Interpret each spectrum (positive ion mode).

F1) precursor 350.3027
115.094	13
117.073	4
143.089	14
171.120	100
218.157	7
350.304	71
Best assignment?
Tentative composition C20H41NNaO2+. This ion alone may not settle the call. Some main peaks are unassigned, so the spectrum may be mixed. RT = 660 s

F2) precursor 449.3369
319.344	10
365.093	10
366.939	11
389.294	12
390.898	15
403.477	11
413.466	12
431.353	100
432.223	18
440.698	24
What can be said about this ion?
Tentative composition C26H45N2O4+. This scan alone may not settle the call. Some main peaks are unassigned, so the spectrum may be mixed. RT = 688 s

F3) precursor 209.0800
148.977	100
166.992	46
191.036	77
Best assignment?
Tentative composition C11H13O4+. This scan alone may not settle the call. Some main peaks are unassigned, so the spectrum may be mixed. RT = 563 s

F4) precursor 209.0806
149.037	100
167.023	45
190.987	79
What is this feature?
Tentative composition C11H13O4+. This scan alone may not settle the call. Some main peaks are unassigned, so the spectrum may be mixed. RT = 576 s

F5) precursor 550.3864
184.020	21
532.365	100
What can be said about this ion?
The ion is C28H57NO7P+. This scan alone may not settle the call. Some main peaks are unassigned, so the spectrum may be mixed. RT = 565 s

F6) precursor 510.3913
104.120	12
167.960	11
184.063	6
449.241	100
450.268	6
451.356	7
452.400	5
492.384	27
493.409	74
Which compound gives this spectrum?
Tentative composition C26H57NO6P+. Some main peaks are unassigned, so the spectrum may be mixed. RT = 605 s

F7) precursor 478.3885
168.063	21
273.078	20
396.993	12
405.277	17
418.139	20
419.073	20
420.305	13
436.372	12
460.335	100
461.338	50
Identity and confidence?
Tentative composition C29H52NO4+. This scan alone may not settle the call. Some main peaks are unassigned, so the spectrum may be mixed. RT = 680 s

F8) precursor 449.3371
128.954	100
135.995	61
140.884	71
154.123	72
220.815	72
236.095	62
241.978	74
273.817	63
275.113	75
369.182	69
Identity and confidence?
Tentative composition C26H45N2O4+. This scan alone may not settle the call. RT = 661 s

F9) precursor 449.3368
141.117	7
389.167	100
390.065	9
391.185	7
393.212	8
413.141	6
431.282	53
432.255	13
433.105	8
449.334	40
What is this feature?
Tentative composition C26H45N2O4+. This scan alone may not settle the call. Some main peaks are unassigned, so the spectrum may be mixed. RT = 653 s

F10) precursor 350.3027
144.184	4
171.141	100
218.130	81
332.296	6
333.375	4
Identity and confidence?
The ion is C20H41NNaO2+. This ion alone may not settle the call. Some main peaks are unassigned, so the spectrum may be mixed. RT = 661 s

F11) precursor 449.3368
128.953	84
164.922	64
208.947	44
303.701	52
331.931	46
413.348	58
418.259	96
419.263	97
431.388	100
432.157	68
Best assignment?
Tentative composition C26H45N2O4+. This scan alone may not settle the call. RT = 652 s

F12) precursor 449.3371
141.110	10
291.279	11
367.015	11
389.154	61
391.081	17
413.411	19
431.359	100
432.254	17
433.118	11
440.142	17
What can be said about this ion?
Tentative composition C26H45N2O4+. This scan alone may not settle the call. Some main peaks are unassigned, so the spectrum may be mixed. RT = 663 s

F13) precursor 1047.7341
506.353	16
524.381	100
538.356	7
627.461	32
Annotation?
The ion is C52H109N2O14P2+. This ion alone may not settle the call. Some main peaks are unassigned, so the spectrum may be mixed. RT = 550 s

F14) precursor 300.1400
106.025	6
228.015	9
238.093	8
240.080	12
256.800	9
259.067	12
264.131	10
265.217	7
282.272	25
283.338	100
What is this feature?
Tentative composition C10H18N7O4+. This scan alone may not settle the call. RT = 694 s

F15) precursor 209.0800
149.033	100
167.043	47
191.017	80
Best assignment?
Tentative composition C11H13O4+. This scan alone may not settle the call. Some main peaks are unassigned, so the spectrum may be mixed. RT = 606 s

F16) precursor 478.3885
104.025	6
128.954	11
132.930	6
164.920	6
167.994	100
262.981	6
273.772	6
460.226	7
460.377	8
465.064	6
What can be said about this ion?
Tentative composition C29H52NO4+. This scan alone may not settle the call. Some main peaks are unassigned, so the spectrum may be mixed. RT = 680 s

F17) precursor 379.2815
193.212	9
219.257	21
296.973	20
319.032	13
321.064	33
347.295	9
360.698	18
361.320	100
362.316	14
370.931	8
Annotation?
The ion is C21H40NaO4+. This ion alone may not settle the call. Some main peaks are unassigned, so the spectrum may be mixed. RT = 597 s

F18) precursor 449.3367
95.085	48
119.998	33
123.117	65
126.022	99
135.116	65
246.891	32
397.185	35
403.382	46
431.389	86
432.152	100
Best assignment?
Tentative composition C26H45N2O4+. This scan alone may not settle the call. RT = 638 s

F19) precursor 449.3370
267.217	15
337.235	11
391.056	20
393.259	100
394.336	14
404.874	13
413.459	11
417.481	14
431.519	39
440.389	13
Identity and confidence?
Tentative composition C26H45N2O4+. This scan alone may not settle the call. Some main peaks are unassigned, so the spectrum may be mixed. RT = 699 s

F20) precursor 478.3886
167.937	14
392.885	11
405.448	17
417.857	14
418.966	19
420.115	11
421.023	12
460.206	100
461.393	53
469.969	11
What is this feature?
Tentative composition C29H52NO4+. Some main peaks are unassigned, so the spectrum may be mixed. RT = 691 s

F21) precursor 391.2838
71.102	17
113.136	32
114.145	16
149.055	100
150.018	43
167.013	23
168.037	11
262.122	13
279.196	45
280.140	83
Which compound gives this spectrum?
Tentative composition C24H39O4+. Some main peaks are unassigned, so the spectrum may be mixed. RT = 688 s

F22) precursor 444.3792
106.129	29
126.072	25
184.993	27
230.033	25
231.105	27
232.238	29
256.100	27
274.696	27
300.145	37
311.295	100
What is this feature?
Reads as siloxane background ion. This scan alone may not settle the call. RT = 615 s

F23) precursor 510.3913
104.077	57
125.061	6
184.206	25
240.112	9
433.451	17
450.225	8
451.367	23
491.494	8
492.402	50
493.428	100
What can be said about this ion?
Tentative composition C26H57NO6P+. This scan alone may not settle the call. Some main peaks are unassigned, so the spectrum may be mixed. RT = 595 s

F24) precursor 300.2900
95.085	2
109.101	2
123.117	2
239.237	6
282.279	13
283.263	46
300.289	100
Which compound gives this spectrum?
[M+H]+ of C18H37NO2; probably Palmitoylethanolamide, CCCCCCCCCCCCCCCC(=O)NCCO or a near isomer. Likely class: Organonitrogen compounds. RT = 537 s.
Structure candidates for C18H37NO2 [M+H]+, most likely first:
Palmitoylethanolamide, CCCCCCCCCCCCCCCC(=O)NCCO: 0.74
2-aminoethyl hexadecanoate, CCCCCCCCCCCCCCCC(=O)OCCN: 0.04
something else: 0.22
Assigned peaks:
300.289 = C18H38NO2+ precursor
283.263 = C18H35O2+ (loss of NH3)
282.279 = C18H36NO+ (loss of H2O)
239.237 = C16H31O+ (loss of C2H7NO)
123.117 = C9H15+
109.101 = C8H13+
95.085 = C7H11+

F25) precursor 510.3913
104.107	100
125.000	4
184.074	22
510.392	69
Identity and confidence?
Probably LPC O-18:0, C26H56NO6P, as [M+H]+. RT = 594 s.
Assigned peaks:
510.392 = C26H57NO6P+ precursor
184.074 = C5H15NO4P+
125.000 = C2H6O4P+
104.107 = C5H14NO+

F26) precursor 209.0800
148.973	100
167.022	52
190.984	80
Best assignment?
Tentative composition C11H13O4+. This scan alone may not settle the call. Some main peaks are unassigned, so the spectrum may be mixed. RT = 646 s

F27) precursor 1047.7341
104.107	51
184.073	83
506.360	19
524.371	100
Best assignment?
The ion is C52H109N2O14P2+. Likely class: Glycerophospholipids. RT = 550 s.
Assigned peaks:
506.360 = C26H53NO6P+
184.073 = C5H15NO4P+
104.107 = C5H14NO+

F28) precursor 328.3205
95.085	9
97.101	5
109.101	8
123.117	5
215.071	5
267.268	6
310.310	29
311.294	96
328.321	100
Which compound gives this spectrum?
[M+H]+ of C20H41NO2; probably NAE 18:0, CCCCCCCCCCCCCCCCCC(=O)NCCO or a near isomer. Likely class: Organonitrogen compounds. RT = 654 s.
Structure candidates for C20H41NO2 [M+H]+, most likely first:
NAE 18:0, CCCCCCCCCCCCCCCCCC(=O)NCCO: 0.70
something else: 0.30
Assigned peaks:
328.321 = C20H42NO2+ precursor
311.294 = C20H39O2+ (loss of NH3)
310.310 = C20H40NO+ (loss of H2O)
267.268 = C18H35O+ (loss of C2H7NO)
123.117 = C9H15+
109.101 = C8H13+
97.101 = C7H13+
95.085 = C7H11+

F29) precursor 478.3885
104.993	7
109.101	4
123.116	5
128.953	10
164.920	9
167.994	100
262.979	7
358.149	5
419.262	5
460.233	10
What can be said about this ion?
Tentative composition C29H52NO4+. This scan alone may not settle the call. Some main peaks are unassigned, so the spectrum may be mixed. RT = 669 s

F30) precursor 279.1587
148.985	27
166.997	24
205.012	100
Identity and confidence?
Tentative composition C16H23O4+. Some main peaks are unassigned, so the spectrum may be mixed. RT = 687 s

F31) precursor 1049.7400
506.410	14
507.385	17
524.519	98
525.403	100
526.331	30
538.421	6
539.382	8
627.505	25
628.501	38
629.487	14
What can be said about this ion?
The ion is C52H109N2O14P2+. What was isolated is the M+2 isotope of that ion. RT = 543 s

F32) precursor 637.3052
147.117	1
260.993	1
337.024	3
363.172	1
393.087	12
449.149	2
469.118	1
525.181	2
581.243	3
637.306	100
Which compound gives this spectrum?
Losses from the precursor: C4H8 to 581.243. Small ions: 147.117 C11H15+. Formula: undetermined. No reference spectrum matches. RT = 571 s

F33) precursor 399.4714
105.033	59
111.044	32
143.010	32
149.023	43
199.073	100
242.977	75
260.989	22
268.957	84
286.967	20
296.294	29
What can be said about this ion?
Small ions: 111.044 C6H7O2+. Formula: undetermined. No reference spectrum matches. RT = 620 s

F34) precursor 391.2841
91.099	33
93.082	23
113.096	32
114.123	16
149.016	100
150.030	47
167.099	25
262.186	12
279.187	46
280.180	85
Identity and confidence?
The ion is C24H39O4+. This scan alone may not settle the call. Some main peaks are unassigned, so the spectrum may be mixed. RT = 660 s

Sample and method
MS platform: LTQ Velos ETD
Sample: method: LC-MS/MS lipidomics, positive mode; run type: pooled QC
Study: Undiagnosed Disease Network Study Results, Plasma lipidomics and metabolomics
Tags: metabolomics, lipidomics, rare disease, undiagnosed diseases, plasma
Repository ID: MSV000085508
